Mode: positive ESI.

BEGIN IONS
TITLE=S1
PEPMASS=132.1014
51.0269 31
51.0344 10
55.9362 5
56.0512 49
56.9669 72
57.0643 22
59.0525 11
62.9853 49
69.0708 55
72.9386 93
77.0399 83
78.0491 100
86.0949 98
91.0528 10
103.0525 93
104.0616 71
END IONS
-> Composition C6H14NO2+; not identified further. Some main peaks are unassigned, so the spectrum may be mixed. RT 9.1 min.

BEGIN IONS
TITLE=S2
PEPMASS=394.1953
55.0571 9
72.0825 59
84.0457 16
86.0970 8 C5H12N+
102.0532 17
103.0559 7
120.0817 49 C8H10N+
137.0575 13 C6H7N3O+•
137.0668 8
138.0641 9
166.0867 50 C9H12NO2+
179.0736 6
183.1122 9 C9H15N2O2+
186.0935 11
201.1230 100 C9H17N2O3+
229.1205 58 C13H15N3O+•
231.1139 35 C13H15N2O2+
259.1102 7
277.1195 69 C14H17N2O4+
297.0646 8
376.1864 14 C19H26N3O5+
394.1964 32 C19H28N3O6+ precursor
END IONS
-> [M+H]+ of C19H27N3O6; a weak lead is Val-Glu-Phe, CC(C)C(N)C(=O)NC(CCC(=O)O)C(=O)NC(Cc1ccccc1)C(=O)O or something close to it. Class: Carboxylic acids and derivatives. (p = 0.67). RT 9.2 min.
Possible structures for C19H27N3O6 [M+H]+ (probability): Val-Glu-Phe, CC(C)C(N)C(=O)NC(CCC(=O)O)C(=O)NC(Cc1ccccc1)C(=O)O (0.67); none of these (0.33)

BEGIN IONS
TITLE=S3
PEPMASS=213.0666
70.0664 5
71.0711 3
77.0415 9
78.0473 5
91.0546 7
105.0340 4
107.0513 12
113.0413 6
123.0443 9
140.0482 42
151.0380 4
151.0580 3
163.0724 3
163.0792 4
166.0509 7
167.0598 100 C11H7N2+
180.0784 5
185.0693 4
195.0605 6
195.1048 3
197.1037 3
213.0695 7
END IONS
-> Ion formula probably C12H9N2O2+. (p = 0.58). RT 9.1 min.
Possible structures for C12H8N2O2 [M+H]+ (probability): 9H-pyrido[3,4-b]indole-3-carboxylic acid, O=C(O)c1cc2c(cn1)[nH]c1ccccc12 (0.32); 9H-Pyrido[3,4-b]indole-1-carboxylic acid, O=C(O)c1nccc2c1[nH]c1ccccc12 (0.07); none of these (0.61)

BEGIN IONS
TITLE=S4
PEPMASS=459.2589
70.0655 23 C4H8N+
72.0846 8
86.0961 11 C5H12N+
116.0716 13 C5H10NO2+
120.0805 12 C8H10N+
145.0287 19 C9H5O2+
177.0492 23
185.1628 16
186.0758 7 C8H12NO4+
211.1121 13 C15H15O+
213.1245 100 C10H17N2O3+
235.0226 15 C9H5N3O5+•
247.1031 11 C8H15N4O5+
247.1376 19
283.0459 6
309.0906 8
312.0876 6
362.1721 22 C18H24N3O5+
382.1241 7
413.1162 11
441.1847 15
459.2639 6 C24H35N4O5+ precursor
END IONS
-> Ion formula probably C24H35N4O5+. (p = 0.54). RT 9.2 min.
Possible structures for C24H34N4O5 [M+H]+ (probability): CC(C)C(NC(=O)C(N)Cc1ccccc1)C(=O)N1CCCC1C(=O)N1CCCC1C(=O)O (in silico) (0.05); CCCC(N)C(=O)NC(Cc1ccccc1)C(=O)N1CCCC1C(=O)N1CCCC1C(=O)O (in silico) (0.04); CC(C)C(N)C(=O)NC(Cc1ccccc1)C(=O)N1CCCC1C(=O)N1CCCC1C(=O)O (in silico) (0.03); none of these (0.88)

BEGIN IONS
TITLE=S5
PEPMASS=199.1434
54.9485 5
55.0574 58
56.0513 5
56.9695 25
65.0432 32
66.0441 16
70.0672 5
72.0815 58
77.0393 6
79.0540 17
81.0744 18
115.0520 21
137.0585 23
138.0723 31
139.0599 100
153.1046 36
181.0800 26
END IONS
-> Ion formula probably C10H19N2O2+. The call may need more than this one scan. Some main peaks are unassigned, so the spectrum may be mixed. RT 9.2 min.

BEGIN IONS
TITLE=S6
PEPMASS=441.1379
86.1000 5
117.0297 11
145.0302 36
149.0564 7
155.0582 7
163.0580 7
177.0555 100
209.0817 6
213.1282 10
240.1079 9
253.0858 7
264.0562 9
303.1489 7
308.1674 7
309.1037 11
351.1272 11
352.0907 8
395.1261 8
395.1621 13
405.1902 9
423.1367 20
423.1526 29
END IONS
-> Likely formula C20H24O11 ([M+H]+, ion C20H25O11+). RT 9.1 min.

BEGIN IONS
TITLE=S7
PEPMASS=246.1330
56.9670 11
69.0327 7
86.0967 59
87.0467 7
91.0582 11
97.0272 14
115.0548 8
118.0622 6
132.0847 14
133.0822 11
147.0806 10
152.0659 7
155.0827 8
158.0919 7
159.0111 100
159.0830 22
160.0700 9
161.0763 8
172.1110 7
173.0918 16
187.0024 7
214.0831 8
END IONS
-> Ion formula probably C11H20NO5+. The call may need more than this one scan. Some main peaks are unassigned, so the spectrum may be mixed. RT 9.1 min.

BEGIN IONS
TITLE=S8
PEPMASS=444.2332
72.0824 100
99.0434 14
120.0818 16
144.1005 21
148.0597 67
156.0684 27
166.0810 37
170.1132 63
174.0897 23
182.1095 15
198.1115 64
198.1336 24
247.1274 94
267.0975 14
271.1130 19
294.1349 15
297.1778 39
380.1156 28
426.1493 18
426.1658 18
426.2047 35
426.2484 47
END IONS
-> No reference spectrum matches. No formula scored well. Fragments with one fitting formula: 120.0818 C8H10N+. Often a marker: 120.0818 (phenylalanine immonium); isomers are possible. RT 9.2 min.

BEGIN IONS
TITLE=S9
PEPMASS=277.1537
56.0521 4
77.0397 4 C6H5+
84.0458 30
86.0976 4 C5H12N+
91.0548 6 C7H7+
93.0705 3
103.0550 17 C8H7+
107.0492 8 C7H7O+
120.0812 100 C8H10N+
131.0493 2
136.0760 10 C8H10NO+
166.0860 23 C9H12NO2+
171.1122 2
186.0896 8
204.1370 7 C13H18NO+
231.1118 16 C13H15N2O2+
249.1594 3
277.1542 2 C15H21N2O3+ precursor
END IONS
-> Ion formula probably C15H21N2O3+. Class: Carboxylic acids and derivatives. (p = 0.80). RT 9.2 min.

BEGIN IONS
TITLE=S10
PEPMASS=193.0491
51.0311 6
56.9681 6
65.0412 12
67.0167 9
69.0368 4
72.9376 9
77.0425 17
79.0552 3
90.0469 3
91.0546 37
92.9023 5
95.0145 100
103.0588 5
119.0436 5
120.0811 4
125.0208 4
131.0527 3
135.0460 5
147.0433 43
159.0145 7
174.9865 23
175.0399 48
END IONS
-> Ion formula probably C10H9O4+. The call may need more than this one scan. Some main peaks are unassigned, so the spectrum may be mixed. RT 9.1 min.

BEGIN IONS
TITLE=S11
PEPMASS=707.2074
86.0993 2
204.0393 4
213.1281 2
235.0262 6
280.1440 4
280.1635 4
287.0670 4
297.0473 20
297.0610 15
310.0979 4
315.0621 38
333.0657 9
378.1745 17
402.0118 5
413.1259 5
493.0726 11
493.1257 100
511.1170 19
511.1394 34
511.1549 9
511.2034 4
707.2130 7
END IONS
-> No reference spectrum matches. Candidate ion formulas, none certain: C23H39N4O21+ (100% of fragment height). RT 9.2 min.

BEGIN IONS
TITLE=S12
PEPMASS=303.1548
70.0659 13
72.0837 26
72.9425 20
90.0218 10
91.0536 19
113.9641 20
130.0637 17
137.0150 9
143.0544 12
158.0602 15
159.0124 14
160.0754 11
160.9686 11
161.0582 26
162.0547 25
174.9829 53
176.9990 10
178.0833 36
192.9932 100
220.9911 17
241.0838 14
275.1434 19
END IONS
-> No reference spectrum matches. No formula scored well. Fragments with one fitting formula: 91.0536 C7H7+, 70.0659 C4H8N+. Often a marker: 91.0536 (benzyl or tropylium); isomers are possible. RT 9.1 min.

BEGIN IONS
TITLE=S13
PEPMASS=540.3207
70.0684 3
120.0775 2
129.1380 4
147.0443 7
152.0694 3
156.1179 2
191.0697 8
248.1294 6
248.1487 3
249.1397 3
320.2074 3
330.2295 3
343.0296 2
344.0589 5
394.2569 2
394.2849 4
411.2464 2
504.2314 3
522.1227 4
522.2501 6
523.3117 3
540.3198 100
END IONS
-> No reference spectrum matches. No formula scored well. Fragments with one fitting formula: 129.1380 C7H17N2+. RT 9.2 min.

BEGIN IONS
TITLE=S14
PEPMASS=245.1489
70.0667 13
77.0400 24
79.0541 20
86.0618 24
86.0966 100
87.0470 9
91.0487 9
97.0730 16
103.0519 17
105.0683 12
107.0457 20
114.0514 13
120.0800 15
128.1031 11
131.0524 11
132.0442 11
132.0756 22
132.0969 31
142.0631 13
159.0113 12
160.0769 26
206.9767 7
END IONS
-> Ion formula probably C11H21N2O4+. RT 9.2 min.

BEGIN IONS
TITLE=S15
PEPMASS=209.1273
51.0257 4
53.0396 4 C4H5+
70.0693 4
77.0402 46
79.0533 8 C6H7+
91.0549 6 C7H7+
102.0474 4
103.0545 100 C8H7+
107.0474 4
113.0673 4
124.1129 5 C8H14N+
131.0494 74 C9H7O+
135.0449 10 C8H7O2+
139.0936 4
151.0507 7 C7H7N2O2+
152.0570 11 C7H8N2O2+•
153.1368 6
160.0513 3
163.0738 13
176.0441 8
191.0669 15
209.1258 7
END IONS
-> Ion formula probably C11H17N2O2+. (p = 0.63). RT 9.1 min.

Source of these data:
Source given for the study: vinegar
Acquired on: Agilent 5977B,  TripleTOF5600
Material: commercial vinegar
Data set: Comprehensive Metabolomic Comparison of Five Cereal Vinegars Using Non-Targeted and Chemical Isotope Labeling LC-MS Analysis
